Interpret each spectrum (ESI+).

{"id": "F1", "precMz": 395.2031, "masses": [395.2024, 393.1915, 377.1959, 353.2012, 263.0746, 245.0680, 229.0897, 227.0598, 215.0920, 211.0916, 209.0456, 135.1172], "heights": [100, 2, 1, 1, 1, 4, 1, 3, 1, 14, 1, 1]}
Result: Best ion formula, uncertain: C19H32NaO7+. RT = 3.6 min

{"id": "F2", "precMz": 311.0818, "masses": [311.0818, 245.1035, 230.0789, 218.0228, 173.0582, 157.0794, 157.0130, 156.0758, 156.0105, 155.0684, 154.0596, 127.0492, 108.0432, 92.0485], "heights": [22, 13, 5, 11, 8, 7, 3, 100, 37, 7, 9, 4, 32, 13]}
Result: Likely Sulfadimethoxine, COc1cc(NS(=O)(=O)c2ccc(N)cc2)nc(OC)n1 (C12H14N4O4S, [M+H]+). Class: Benzene and substituted derivatives. Estimated probability 0.79. RT = 3.9 min.
Possible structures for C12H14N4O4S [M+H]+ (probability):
- Sulfadimethoxine, COc1cc(NS(=O)(=O)c2ccc(N)cc2)nc(OC)n1: 0.79
- sulphamoprine, COc1cc(OC)nc(NS(=O)(=O)c2ccc(N)cc2)n1: 0.09
- Sulfadoxine, COc1ncnc(NS(=O)(=O)c2ccc(N)cc2)c1OC: 0.05
- not listed: 0.07
Fragment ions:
- m/z 92.0485 C6H6N+ from *c1ccc(N)cc1
- m/z 154.0596 C6H8N3O2+ from *Nc1cc(OC)nc(OC)n1
- m/z 156.0105 C6H6NO2S+ from *S(=O)(=O)c1ccc(N)cc1
- m/z 156.0758 C6H10N3O2+ from *Nc1cc(OC)nc(OC)n1
- m/z 218.0228 C6H8N3O4S+ from *S(=O)(=O)Nc1cc(OC)nc(OC)n1
- m/z 245.1035 C12H13N4O2+
- m/z 311.0818 C12H15N4O4S+ precursor

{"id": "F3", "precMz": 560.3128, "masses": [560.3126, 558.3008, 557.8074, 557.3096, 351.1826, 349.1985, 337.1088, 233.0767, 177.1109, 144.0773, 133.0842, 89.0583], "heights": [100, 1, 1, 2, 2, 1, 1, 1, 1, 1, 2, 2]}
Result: Best ion formula, uncertain: C27H46NO11+. Another ion of the same compound would help confirm this. RT = 3.8 min

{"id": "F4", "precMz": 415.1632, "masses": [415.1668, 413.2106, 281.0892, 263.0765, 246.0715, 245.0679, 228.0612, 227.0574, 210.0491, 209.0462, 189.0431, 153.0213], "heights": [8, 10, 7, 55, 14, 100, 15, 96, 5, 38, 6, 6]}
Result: Candidate ion formulas, none certain: C20H23N4O6+ (score 0.13, explains 94%). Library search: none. RT = 3.6 min

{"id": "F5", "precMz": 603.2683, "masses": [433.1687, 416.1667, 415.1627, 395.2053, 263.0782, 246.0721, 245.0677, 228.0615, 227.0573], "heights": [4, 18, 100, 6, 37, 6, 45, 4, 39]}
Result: Candidate ion formulas, none certain: C28H43O14+ (score 0.23, explains 95%). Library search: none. RT = 3.6 min

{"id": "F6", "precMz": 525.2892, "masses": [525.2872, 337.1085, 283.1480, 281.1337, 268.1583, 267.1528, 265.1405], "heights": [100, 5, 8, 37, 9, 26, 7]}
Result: Composition C22H46NaO12+; not identified further. Another ion of the same compound would help confirm this. RT = 3.3 min

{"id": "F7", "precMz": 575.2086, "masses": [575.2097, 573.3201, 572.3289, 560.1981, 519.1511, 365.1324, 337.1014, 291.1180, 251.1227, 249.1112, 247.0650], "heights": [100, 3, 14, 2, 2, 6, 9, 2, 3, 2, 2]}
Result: Best ion formula, uncertain: C27H36NaO12+. This scan alone may not settle the call. Estimated probability 0.68. RT = 3.3 min.
Fragment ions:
- m/z 247.0650 C6H15O10+
- m/z 337.1014 C18H18NaO5+
- m/z 365.1324 C20H22NaO5+
- m/z 519.1511 C23H28NaO12+
- m/z 575.2097 C27H36NaO12+ precursor

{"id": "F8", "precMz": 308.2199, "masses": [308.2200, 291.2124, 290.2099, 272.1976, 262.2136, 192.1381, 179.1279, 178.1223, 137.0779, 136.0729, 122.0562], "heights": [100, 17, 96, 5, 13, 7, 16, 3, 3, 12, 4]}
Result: Likely formula C18H29NO3 ([M+H]+, ion C18H30NO3+). This scan alone may not settle the call. Estimated probability 0.87. RT = 4.1 min.
Fragment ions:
- m/z 192.1381 C12H18NO+
- m/z 290.2099 C18H28NO2+
- m/z 308.2200 C18H30NO3+ precursor

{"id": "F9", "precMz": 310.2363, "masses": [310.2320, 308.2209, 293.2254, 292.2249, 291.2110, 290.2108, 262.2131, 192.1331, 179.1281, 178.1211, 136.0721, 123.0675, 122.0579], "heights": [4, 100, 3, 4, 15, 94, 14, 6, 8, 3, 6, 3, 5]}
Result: Composition C18H32NO3+; not identified further. This scan alone may not settle the call. RT = 4.1 min

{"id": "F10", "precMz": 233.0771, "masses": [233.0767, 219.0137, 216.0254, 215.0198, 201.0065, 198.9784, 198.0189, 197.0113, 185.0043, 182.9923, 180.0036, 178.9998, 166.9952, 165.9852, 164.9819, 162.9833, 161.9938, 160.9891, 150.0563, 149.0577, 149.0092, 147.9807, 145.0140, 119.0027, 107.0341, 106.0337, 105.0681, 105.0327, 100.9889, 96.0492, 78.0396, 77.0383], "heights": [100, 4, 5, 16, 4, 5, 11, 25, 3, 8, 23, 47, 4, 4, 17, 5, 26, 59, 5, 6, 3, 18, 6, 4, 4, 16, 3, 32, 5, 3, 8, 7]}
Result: Composition C11H14NaO4+; not identified further. Much of the strong signal is not assigned to this ion. RT = 3.7 min

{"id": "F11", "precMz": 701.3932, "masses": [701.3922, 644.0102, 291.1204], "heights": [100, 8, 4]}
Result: Composition C30H62NaO16+; not identified further. Another ion of the same compound would help confirm this. RT = 3.5 min

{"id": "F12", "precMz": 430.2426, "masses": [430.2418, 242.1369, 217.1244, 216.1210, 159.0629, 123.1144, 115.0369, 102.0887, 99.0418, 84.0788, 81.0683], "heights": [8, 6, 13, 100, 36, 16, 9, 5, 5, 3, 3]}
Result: Likely formula C21H35NO8 ([M+H]+, ion C21H36NO8+). This scan alone may not settle the call. Estimated probability 0.74. RT = 3.4 min.
Possible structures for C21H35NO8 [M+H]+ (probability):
- COC(=O)CCC(=O)OCCN1C(C)(C)CC(OC(=O)CCC(=O)OC)CC1(C)C: 0.25
- CC1(C)CC(OC(=O)CCCC(=O)O)CC(C)(C)N1CCOC(=O)CCCC(=O)O (in silico): 0.05
- not listed: 0.70
Fragment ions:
- m/z 216.1210 C10H18NO4+
- m/z 242.1369 C12H20NO4+
- m/z 430.2418 C21H36NO8+ precursor

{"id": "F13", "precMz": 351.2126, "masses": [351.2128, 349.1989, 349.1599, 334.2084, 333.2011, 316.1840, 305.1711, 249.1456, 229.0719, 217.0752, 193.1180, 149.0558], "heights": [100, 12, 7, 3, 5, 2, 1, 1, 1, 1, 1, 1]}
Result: Likely formula C18H32O5 ([M+Na]+, ion C18H32NaO5+). RT = 4.2 min

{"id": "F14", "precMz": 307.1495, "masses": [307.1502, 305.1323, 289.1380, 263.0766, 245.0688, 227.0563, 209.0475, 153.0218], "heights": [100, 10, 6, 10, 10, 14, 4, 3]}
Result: Best ion formula, uncertain: C15H24NaO5+. This scan alone may not settle the call. RT = 3.6 min

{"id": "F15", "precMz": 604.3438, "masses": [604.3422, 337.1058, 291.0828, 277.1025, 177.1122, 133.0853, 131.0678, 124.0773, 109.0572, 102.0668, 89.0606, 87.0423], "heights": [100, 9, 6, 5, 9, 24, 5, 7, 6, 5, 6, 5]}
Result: Low-mass fragments fit 89.0606 C4H9O2+, 87.0423 C4H7O2+. Commonly read as 89.0606 (polyethylene glycol unit), though other structures fit. Formula: undetermined. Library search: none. RT = 3.9 min

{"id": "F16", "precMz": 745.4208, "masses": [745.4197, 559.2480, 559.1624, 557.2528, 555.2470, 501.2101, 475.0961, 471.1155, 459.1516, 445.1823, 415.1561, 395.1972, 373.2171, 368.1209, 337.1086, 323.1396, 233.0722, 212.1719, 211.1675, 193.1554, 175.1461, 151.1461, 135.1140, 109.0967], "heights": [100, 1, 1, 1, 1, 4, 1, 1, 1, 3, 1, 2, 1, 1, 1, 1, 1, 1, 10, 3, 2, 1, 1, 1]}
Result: Tentatively HO-PEG16-OH, OCCOCCOCCOCCOCCOCCOCCOCCOCCOCCOCCOCCOCCOCCOCCOCCO (C32H66O17, [M+Na]+). Another ion of the same compound would help confirm this. Estimated probability 0.59. RT = 3.6 min.
Fragment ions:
- m/z 193.1554 C11H22NaO+
- m/z 555.2470 C20H43O17+
- m/z 745.4197 C32H66NaO17+ precursor

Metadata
Species: Homo sapiens
Instrument: maXis
Study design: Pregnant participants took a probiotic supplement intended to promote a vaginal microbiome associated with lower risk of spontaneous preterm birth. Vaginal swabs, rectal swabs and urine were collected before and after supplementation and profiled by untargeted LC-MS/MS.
Clinical group: pregnant
Material: rectal swab
Method: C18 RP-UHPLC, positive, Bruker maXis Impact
Treatment: before probiotic supplement
Project: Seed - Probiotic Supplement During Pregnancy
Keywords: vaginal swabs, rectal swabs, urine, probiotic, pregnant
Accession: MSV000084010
